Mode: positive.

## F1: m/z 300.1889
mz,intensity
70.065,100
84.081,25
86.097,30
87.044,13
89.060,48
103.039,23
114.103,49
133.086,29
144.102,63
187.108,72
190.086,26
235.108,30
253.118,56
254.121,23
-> Tentative composition C12H27N3NaO4+. This ion alone may not settle the call. It comes off at 0.7 min.
Peaks: 70.065: C4H8N+; 84.081: C5H10N+; 86.097: C5H12N+; 87.044: C4H7O2+; 89.060: C4H9O2+; 103.039: C4H7O3+; 114.103: C5H12N3+; 144.102: C7H14NO2+; 187.108: C8H15N2O3+

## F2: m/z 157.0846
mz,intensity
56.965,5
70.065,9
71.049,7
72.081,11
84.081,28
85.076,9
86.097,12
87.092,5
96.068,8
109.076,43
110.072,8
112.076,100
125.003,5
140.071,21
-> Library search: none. No confident formula. By mass alone: 112.076 C6H10NO+, 109.076 C6H9N2+, 87.092 C4H11N2+, 85.076 C4H9N2+, 84.081 C5H10N+, 71.049 C4H7O+. Possible markers: 84.081 (lysine or pipecolate immonium). It comes off at 0.6 min.

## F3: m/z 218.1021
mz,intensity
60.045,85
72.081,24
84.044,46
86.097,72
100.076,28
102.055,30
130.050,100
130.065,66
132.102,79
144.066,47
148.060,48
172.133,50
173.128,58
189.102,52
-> C9H16NO5+; most likely C9H15NO5 as [M+H]+. No structure assigned. It comes off at 0.6 min.
Peaks: 60.045: C2H6NO+; 72.081: C4H10N+; 84.044: C4H6NO+; 86.097: C5H12N+; 100.076: C5H10NO+; 102.055: C4H8NO2+; 130.050: C5H8NO3+; 132.102: C6H14NO2+; 144.066: C6H10NO3+; 148.060: C5H10NO4+

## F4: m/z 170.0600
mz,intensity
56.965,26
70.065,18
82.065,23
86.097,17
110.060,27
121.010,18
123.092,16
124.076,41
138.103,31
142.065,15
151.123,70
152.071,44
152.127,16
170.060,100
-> Tentative composition C11H8NO+. This scan alone may not settle the call. It comes off at 0.7 min.

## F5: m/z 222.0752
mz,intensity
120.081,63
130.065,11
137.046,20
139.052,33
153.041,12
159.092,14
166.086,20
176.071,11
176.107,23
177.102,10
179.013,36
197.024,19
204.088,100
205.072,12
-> Tentative composition C11H12NO4+. This scan alone may not settle the call. Much of the strong signal is not assigned to this ion. It comes off at 0.7 min.

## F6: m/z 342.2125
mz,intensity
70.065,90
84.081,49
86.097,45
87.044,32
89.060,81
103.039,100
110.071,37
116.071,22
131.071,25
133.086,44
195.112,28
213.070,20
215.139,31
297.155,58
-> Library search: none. Candidate ion formulas, none certain: C14H32NO8+ (64% of fragment height). Losses from the precursor: C2H7N to 297.155. By mass alone: 131.071 C6H11O3+, 116.071 C5H10NO2+, 110.071 C5H8N3+, 103.039 C4H7O3+, 89.060 C4H9O2+, 87.044 C4H7O2+, 86.097 C5H12N+, 84.081 C5H10N+, 70.065 C4H8N+. Possible markers: 110.071 (histidine immonium), 89.060 (polyethylene glycol unit), 86.097 (leucine or isoleucine immonium). It comes off at 0.7 min.

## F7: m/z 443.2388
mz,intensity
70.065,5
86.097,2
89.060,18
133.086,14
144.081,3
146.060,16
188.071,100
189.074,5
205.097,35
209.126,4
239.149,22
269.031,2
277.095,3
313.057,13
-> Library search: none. Candidate ion formulas, none certain: C21H35N2O8+ (84% of fragment height). By mass alone: 89.060 C4H9O2+, 70.065 C4H8N+. Possible markers: 89.060 (polyethylene glycol unit). It comes off at 0.7 min.

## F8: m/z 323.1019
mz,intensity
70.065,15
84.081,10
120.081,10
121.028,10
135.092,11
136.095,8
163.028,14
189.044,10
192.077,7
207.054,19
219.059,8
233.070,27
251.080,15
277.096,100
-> Reads as metal adduct ion. It comes off at 0.6 min.

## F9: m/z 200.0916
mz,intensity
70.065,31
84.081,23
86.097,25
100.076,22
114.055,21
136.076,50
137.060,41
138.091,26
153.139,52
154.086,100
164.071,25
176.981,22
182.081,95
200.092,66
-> C9H14NO4+; most likely C9H13NO4 as [M+H]+. No structure assigned. It comes off at 0.6 min.
Peaks: 70.065: C4H8N+; 84.081: C5H10N+; 86.097: C5H12N+; 100.076: C5H10NO+; 114.055: C5H8NO2+; 136.076: C8H10NO+; 137.060: C8H9O2+; 138.091: C8H12NO+; 154.086: C8H12NO2+; 164.071: C9H10NO2+; 182.081: C9H12NO3+; 200.092: C9H14NO4+ precursor

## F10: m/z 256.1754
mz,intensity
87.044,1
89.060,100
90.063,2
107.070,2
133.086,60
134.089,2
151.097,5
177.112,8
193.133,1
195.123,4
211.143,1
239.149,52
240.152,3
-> Likely pentaethylene glycol, OCCOCCOCCOCCOCCO or a close isomer (C10H22O6, [M+NH4]+). Class: Organooxygen compounds. It comes off at 0.6 min.
Structure candidates for C10H22O6 [M+NH4]+, most likely first: pentaethylene glycol, OCCOCCOCCOCCOCCO: 46%; something else: 54%
Peaks: 89.060: C4H9O2+; 151.097: C6H15O4+; 177.112: C8H17O4+; 239.149: C10H23O6+

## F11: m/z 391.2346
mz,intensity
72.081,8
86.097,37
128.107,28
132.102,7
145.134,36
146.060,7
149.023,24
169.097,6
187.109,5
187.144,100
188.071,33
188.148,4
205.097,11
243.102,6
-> Tentative composition C20H31N4O4+. It comes off at 0.7 min.
Peaks: 72.081: C4H10N+; 86.097: C5H12N+; 128.107: C7H14NO+; 132.102: C6H14NO2+; 145.134: C7H17N2O+; 146.060: C9H8NO+; 149.023: C8H5O3+; 169.097: C8H13N2O2+; 187.144: C9H19N2O2+; 188.071: C11H10NO2+; 205.097: C11H13N2O2+; 243.102: C15H15O3+

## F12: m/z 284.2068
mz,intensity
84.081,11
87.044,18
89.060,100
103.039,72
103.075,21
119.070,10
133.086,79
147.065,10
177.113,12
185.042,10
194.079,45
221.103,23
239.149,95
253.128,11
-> C12H30NO6+; most likely C12H26O6 as [M+NH4]+. No structure assigned. It comes off at 0.6 min.
Peaks: 87.044: C4H7O2+; 89.060: C4H9O2+; 103.039: C4H7O3+; 103.075: C5H11O2+; 119.070: C5H11O3+; 147.065: C6H11O4+; 239.149: C10H23O6+

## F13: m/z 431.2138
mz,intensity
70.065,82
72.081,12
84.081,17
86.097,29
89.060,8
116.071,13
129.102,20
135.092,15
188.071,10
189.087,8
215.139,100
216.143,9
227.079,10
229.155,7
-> Tentative composition C18H31N4O8+. This scan alone may not settle the call. It comes off at 0.7 min.
Peaks: 70.065: C4H8N+; 72.081: C4H10N+; 84.081: C5H10N+; 86.097: C5H12N+; 89.060: C4H9O2+; 116.071: C5H10NO2+; 129.102: C6H13N2O+; 135.092: C8H11N2+; 188.071: C11H10NO2+; 189.087: C7H13N2O4+; 215.139: C10H19N2O3+; 229.155: C11H21N2O3+

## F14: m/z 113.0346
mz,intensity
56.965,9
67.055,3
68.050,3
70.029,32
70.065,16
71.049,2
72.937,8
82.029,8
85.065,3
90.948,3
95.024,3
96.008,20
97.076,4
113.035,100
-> [M+H]+ of C4H4N2O2, probably Uracil, O=c1cc[nH]c(=O)[nH]1. It comes off at 0.7 min.
Structure candidates for C4H4N2O2 [M+H]+, most likely first: Uracil, O=c1cc[nH]c(=O)[nH]1: 75%; something else: 25%
Peaks: 70.029: C3H4NO+; 95.024: C4H3N2O+; 96.008: C4H2NO2+; 113.035: C4H5N2O2+ precursor

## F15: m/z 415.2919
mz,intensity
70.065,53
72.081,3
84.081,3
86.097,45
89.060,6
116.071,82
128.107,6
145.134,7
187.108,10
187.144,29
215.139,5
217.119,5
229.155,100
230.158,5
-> Tentative composition C20H39N4O5+. This spectrum alone may not be enough to confirm it. It comes off at 0.6 min.
Peaks: 70.065: C4H8N+; 86.097: C5H12N+; 116.071: C5H10NO2+; 128.107: C7H14NO+; 145.134: C7H17N2O+; 187.108: C8H15N2O3+; 187.144: C9H19N2O2+; 215.139: C10H19N2O3+; 217.119: C9H17N2O4+; 229.155: C11H21N2O3+

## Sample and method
Organism or sample type: Homo sapiens
Instrument: Q Exactive
Study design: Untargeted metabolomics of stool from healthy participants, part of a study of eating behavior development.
This injection: extract: ethanol-water (9:1); clinical group: healthy; material: stool; method: C18 RP-UHPLC, Q Exactive, positive mode
Project: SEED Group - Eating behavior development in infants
Keywords: Metabolomics
